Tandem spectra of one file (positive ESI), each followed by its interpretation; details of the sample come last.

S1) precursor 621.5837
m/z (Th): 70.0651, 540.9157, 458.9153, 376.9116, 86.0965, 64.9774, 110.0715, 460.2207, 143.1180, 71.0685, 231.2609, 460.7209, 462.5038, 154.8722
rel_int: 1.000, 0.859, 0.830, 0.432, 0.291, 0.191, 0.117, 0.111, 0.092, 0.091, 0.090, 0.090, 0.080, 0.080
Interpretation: Small ions: 143.1180 C7H15N2O+, 110.0715 C5H8N3+, 86.0965 C5H12N+, 70.0651 C4H8N+.

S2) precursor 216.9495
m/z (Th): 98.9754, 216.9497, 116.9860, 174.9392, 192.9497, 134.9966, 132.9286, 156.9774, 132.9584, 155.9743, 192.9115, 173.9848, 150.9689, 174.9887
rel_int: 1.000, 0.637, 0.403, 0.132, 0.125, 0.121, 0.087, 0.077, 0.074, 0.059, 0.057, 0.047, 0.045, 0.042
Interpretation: Reads as inorganic or metal-containing ion.

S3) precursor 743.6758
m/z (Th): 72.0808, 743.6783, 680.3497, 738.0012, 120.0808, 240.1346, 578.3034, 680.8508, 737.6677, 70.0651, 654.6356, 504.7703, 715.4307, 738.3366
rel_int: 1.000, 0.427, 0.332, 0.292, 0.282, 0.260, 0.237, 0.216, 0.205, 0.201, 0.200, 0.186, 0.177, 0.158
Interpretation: Small ions: 120.0808 C8H10N+, 72.0808 C4H10N+, 70.0651 C4H8N+.
